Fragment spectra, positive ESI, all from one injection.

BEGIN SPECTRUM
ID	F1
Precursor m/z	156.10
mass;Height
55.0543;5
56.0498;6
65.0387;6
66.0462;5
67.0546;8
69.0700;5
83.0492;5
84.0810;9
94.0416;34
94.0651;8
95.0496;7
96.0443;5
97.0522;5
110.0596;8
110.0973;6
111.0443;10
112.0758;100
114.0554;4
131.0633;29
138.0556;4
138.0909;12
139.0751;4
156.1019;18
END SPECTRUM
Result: Small ions: 138.0909 C8H12NO+, 112.0758 C6H10NO+, 110.0596 C6H8NO+, 96.0443 C5H6NO+, 94.0651 C6H8N+, 84.0810 C5H10N+, 55.0543 C4H7+. No formula scored well. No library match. Elutes at 5.7 min.

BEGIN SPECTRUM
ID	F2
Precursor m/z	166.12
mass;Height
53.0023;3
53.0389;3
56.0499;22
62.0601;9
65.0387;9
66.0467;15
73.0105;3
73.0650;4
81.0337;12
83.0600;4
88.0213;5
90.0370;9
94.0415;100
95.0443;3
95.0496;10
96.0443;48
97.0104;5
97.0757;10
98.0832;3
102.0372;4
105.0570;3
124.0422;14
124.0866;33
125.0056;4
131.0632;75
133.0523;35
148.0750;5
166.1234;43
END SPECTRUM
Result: Small ions: 124.0866 C6H10N3+, 97.0757 C5H9N2+, 62.0601 C2H8NO+, 56.0499 C3H6N+. No formula scored well. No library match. Elutes at 5.7 min.

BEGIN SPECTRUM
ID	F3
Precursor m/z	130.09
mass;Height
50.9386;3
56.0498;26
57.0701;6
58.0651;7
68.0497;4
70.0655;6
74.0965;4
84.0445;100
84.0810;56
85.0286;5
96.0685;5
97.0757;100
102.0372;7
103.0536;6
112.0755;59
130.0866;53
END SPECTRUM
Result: No formula scored well. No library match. Elutes at 5.7 min.

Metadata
Organism or sample type: Homo sapiens
Acquired on: Q Exactive
Study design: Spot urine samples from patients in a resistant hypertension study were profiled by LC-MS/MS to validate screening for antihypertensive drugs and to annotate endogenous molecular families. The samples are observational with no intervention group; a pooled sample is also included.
Extract: chloroform/methanol/water (1:3:1)
Smoking: NonSmoker
Clinical group: resistant hypertension patients
Method: pHILIC, Q Exactive, positive mode MS/MS
Material: urine
Project: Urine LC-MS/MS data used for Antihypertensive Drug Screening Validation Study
